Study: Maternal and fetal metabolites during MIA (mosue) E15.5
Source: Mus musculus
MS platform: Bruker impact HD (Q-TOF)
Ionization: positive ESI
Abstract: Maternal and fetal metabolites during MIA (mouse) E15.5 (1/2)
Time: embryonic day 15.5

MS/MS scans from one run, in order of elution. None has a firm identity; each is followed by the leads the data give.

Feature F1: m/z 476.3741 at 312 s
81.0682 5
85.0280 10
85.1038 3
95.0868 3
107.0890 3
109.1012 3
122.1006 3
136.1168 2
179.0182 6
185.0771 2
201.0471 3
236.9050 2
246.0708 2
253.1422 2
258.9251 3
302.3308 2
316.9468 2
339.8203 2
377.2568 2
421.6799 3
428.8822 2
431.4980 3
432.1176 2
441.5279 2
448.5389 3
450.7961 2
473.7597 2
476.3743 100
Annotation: Tentative composition C29H50NO4+.

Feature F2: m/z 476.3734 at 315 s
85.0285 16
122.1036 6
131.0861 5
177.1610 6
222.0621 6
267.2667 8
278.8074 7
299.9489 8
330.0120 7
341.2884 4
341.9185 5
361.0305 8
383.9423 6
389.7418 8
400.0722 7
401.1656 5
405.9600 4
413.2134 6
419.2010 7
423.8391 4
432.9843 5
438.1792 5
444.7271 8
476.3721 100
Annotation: Tentative composition C29H50NO4+.

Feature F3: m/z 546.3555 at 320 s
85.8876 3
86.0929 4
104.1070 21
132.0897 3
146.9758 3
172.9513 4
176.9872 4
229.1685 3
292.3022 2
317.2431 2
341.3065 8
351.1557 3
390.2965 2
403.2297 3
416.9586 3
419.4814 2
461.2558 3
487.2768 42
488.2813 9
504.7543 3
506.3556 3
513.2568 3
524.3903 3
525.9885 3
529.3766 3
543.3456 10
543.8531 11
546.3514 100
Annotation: Probably LPC 18:0, C26H54NO7P, as [M+Na]+. This scan alone may not settle the call. (p = 0.83).
Fragment ions: 104.1070 C5H14NO+; 341.3065 C24H39N+•; 351.1557 C15H28O7P+; 487.2768 C23H45NaO7P+; 546.3514 C26H54NNaO7P+ precursor

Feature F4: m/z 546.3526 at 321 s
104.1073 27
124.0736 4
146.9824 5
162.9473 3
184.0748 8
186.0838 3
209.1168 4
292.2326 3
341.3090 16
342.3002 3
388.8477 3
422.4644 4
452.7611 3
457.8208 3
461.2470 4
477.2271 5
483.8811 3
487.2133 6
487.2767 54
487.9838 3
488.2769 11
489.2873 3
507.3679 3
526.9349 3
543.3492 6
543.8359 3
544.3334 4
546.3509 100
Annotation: Probably LPC 18:0, C26H54NO7P, as [M+Na]+. (p = 0.89).
Fragment ions: 104.1073 C5H14NO+; 124.0736 C5H11NNaO+; 184.0748 C12H10NO+; 209.1168 C12H17O3+; 342.3002 C20H40NO3+; 487.2767 C23H45NaO7P+; 546.3509 C26H54NNaO7P+ precursor

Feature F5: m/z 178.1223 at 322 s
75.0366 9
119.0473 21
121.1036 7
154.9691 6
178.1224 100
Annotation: Tentative composition C11H16NO+.

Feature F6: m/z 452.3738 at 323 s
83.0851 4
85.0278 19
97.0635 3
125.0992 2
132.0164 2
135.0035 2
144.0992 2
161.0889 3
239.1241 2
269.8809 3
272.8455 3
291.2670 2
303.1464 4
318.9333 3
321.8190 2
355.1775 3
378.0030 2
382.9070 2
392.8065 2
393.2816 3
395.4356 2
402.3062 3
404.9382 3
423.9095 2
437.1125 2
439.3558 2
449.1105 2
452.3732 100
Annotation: Tentative composition C27H50NO4+.

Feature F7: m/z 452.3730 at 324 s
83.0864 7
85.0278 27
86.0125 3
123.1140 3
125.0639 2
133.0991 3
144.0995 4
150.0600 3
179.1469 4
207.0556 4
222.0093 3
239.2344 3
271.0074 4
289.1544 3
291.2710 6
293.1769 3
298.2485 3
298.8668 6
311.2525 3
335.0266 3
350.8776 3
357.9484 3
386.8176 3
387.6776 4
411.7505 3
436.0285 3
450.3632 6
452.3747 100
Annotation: Tentative composition C27H50NO4+.

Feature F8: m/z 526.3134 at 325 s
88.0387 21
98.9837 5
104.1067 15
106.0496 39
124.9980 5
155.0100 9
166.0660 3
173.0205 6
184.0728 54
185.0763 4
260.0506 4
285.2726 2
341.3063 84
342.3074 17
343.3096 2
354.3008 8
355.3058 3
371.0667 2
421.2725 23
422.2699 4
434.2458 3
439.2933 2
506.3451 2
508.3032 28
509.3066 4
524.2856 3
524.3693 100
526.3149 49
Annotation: The ion is C24H49NO9P+.

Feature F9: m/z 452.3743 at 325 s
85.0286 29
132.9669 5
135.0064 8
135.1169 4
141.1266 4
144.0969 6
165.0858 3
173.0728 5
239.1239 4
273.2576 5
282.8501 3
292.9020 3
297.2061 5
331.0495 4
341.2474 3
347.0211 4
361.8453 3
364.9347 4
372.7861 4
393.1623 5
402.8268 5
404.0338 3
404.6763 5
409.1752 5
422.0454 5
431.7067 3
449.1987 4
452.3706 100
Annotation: Tentative composition C27H50NO4+.

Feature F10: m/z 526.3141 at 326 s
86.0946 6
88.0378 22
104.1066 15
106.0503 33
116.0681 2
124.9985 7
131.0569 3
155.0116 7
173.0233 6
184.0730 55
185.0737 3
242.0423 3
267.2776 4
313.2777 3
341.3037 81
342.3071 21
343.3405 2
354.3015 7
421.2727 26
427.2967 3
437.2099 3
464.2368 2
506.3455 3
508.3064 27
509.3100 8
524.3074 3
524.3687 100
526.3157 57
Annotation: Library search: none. Formula: undetermined. Small ions: 106.0503 C3H8NO3+, 104.1066 C5H14NO+.

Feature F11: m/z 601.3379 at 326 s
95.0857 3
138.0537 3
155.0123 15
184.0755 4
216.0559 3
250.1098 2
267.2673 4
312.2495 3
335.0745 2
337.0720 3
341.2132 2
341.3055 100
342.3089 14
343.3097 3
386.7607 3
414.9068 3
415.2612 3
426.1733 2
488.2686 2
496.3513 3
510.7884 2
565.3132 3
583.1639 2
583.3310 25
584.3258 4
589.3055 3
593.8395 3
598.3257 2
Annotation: Tentatively the lipid LPI 18:0 (C27H53O12P, [M+H]+). This scan alone may not settle the call. (p = 0.69).
Fragment ions: 341.3055 C21H41O3+

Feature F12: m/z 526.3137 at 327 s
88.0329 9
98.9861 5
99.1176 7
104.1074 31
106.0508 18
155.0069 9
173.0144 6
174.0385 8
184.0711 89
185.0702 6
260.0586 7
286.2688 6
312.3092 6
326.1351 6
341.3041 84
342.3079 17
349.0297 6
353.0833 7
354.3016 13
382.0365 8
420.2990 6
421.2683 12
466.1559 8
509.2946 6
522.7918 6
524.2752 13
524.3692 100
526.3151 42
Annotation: The ion is C24H49NO9P+. This scan alone may not settle the call.

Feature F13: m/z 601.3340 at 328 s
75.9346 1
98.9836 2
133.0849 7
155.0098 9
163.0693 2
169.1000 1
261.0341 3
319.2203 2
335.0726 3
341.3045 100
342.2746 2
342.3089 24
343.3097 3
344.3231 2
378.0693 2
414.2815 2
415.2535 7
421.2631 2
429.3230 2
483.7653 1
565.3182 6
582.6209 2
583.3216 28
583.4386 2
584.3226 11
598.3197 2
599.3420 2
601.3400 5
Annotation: Probably LPI 18:0, C27H53O12P, as [M+H]+. (p = 0.77).
Fragment ions: 133.0849 C6H13O3+; 155.0098 C3H8O5P+; 341.3045 C21H41O3+; 583.3216 C27H52O11P+

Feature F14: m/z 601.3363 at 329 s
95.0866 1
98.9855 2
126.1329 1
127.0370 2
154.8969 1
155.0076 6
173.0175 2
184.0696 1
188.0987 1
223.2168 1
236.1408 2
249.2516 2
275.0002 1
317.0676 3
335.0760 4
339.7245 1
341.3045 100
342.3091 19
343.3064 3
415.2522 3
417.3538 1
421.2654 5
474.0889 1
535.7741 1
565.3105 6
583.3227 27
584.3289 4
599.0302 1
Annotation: Tentatively the lipid LPI 18:0 (C27H53O12P, [M+H]+). This scan alone may not settle the call. (p = 0.68).
Fragment ions: 341.3045 C21H41O3+; 565.3105 C27H50O10P+; 583.3227 C27H52O11P+

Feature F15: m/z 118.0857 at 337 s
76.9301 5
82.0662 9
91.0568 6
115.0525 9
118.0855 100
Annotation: Tentative composition C5H12NO2+. This scan alone may not settle the call.

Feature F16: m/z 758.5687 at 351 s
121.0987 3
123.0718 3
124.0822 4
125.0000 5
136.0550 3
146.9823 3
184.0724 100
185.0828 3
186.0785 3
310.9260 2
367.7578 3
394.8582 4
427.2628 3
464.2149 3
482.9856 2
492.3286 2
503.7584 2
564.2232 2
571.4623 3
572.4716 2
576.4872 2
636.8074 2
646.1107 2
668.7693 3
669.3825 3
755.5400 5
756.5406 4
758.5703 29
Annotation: Probably PC 34:2, C42H80NO8P, as [M+H]+. (p = 0.75).
Fragment ions: 125.0000 C2H6O4P+; 184.0724 C5H15NO4P+; 758.5703 C42H81NO8P+ precursor

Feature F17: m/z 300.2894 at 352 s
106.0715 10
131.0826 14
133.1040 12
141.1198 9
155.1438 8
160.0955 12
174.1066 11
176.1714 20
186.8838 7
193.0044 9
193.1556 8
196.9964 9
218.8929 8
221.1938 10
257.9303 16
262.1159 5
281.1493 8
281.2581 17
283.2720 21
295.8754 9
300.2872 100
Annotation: The ion is C18H38NO2+. Much of the strong signal is not assigned to this ion.

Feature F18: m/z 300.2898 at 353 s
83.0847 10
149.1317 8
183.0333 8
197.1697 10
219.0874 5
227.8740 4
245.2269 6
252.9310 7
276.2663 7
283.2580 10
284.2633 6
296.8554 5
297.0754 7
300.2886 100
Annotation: Tentative composition C18H38NO2+.

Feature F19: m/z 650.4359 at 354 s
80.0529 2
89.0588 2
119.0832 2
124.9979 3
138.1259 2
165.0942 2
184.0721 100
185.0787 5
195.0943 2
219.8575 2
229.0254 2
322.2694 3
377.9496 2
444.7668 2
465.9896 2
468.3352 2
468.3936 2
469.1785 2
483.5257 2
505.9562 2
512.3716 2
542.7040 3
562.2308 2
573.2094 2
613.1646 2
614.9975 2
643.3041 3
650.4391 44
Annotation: Likely formula C33H64NO9P ([M+H]+, ion C33H65NO9P+). This scan alone may not settle the call. (p = 0.80).
Fragment ions: 184.0721 C5H15NO4P+; 650.4391 C33H65NO9P+ precursor
